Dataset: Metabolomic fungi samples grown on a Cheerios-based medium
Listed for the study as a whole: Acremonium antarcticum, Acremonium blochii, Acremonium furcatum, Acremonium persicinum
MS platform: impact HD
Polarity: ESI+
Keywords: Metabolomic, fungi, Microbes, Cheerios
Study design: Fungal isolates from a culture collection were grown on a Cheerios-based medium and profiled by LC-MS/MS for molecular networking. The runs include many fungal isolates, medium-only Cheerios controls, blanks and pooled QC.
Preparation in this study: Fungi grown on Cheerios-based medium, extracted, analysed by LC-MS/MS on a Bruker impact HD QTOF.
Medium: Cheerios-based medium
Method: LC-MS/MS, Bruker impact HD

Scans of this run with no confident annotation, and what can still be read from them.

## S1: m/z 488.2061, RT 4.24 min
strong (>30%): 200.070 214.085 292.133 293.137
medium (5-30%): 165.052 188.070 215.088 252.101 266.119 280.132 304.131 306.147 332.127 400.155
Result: Formula candidates: C24H35NNaO6S+, score 0.17.

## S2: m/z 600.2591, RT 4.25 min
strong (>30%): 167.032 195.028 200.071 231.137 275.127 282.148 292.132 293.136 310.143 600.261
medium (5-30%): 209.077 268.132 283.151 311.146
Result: Formula candidates: C30H43NNaO8S+, score 0.34; C23H42N3O15+, score 0.27.

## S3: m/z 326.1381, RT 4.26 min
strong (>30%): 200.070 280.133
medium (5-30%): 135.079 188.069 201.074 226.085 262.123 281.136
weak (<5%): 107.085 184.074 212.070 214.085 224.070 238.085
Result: C19H20NO4+; most likely C19H19NO4 as [M+H]+. No structure assigned.

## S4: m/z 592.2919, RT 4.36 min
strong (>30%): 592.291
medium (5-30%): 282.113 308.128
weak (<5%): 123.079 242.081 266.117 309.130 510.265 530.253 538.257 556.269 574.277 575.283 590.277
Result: Neutral losses: H2O to 574.277, 2 H2O to 556.269, 3 H2O to 538.257.

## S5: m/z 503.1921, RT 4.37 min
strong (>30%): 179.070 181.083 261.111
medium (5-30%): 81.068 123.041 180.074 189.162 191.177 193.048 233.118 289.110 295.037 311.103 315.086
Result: Ion formula probably C27H27N4O6+. Estimated probability 0.57.
Fragment ions: 315.086 C18H11N4O2+ | 311.103 C22H15O2+ | 233.118 C17H15N+• | 193.048 C10H9O4+ | 181.083 C8H11N3O2+• | 179.070 C10H11O3+ | 81.068 C6H9+

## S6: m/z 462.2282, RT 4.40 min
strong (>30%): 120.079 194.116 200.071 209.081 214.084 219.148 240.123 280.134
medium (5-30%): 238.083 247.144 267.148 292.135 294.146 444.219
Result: Fragments with one fitting formula: 120.079 C8H10N+. Often a marker: 120.079 (phenylalanine immonium); isomers are possible.

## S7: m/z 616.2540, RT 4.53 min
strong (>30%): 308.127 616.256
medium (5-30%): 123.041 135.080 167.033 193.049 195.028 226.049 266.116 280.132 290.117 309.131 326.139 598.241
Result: Neutral losses: H2O to 598.241. Fragments with one fitting formula: 135.080 C9H11O+. Formula candidates: C30H43NNaO9S+, score 0.22.

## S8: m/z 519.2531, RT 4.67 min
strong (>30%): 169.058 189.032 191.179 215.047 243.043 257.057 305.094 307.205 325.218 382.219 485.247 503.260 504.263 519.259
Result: Unassigned.

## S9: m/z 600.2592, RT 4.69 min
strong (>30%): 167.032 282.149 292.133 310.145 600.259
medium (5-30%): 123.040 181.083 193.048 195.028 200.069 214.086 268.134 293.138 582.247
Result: Neutral losses: H2O to 582.247. Formula candidates: C30H43NNaO8S+, score 0.11.

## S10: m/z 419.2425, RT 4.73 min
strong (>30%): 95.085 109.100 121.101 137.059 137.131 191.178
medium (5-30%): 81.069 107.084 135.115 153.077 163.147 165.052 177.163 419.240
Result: C24H35O6+; most likely C24H34O6 as [M+H]+. No structure assigned. Estimated probability 0.75.
Fragment ions: 419.240 precursor | 191.178 C14H23+ | 177.163 C13H21+ | 163.147 C12H19+ | 137.131 C10H17+ | 137.059 C8H9O2+ | 135.115 C10H15+ | 121.101 C9H13+ | 109.100 C8H13+ | 107.084 C8H11+ | 95.085 C7H11+ | 81.069 C6H9+

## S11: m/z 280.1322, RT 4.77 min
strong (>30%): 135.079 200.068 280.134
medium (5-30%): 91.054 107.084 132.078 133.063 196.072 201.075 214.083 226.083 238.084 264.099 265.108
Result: Neutral losses: C3H6 to 238.084. Formula candidates: C18H18NO2+, score 0.84. Top candidate: [M+H]+ of C18H17NO2. If C18H18NO2+: peaks explained: 264.099 C17H14NO2+, 238.084 C15H12NO2+, 200.068 C12H10NO2+, 135.079 C9H11O+, 133.063 C9H9O+, 107.084 C8H11+, 91.054 C7H7+.

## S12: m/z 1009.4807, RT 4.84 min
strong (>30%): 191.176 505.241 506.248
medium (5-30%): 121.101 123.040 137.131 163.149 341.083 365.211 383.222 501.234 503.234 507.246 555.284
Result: Fragments with one fitting formula: 137.131 C10H17+.

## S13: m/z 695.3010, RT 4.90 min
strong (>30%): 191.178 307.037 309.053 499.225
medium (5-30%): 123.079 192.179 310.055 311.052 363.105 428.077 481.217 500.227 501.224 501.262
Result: Ion formula probably C36H48NaO12+. Estimated probability 0.51.
Fragment ions: 501.224 C22H38NaO11+ | 499.225 C26H36NaO8+ | 363.105 C18H19O8+ | 311.052 C17H11O6+ | 191.178 C14H23+ | 123.079 C8H11O+

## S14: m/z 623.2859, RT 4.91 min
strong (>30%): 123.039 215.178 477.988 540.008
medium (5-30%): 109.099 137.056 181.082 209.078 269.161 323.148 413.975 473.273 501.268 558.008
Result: No confident match or formula.

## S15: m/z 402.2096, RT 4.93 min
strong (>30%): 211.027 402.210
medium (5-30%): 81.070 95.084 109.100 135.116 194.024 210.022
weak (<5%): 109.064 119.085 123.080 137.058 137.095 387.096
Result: Fragments with one fitting formula: 135.116 C10H15+, 123.080 C8H11O+, 119.085 C9H11+, 109.100 C8H13+, 95.084 C7H11+, 81.070 C6H9+.
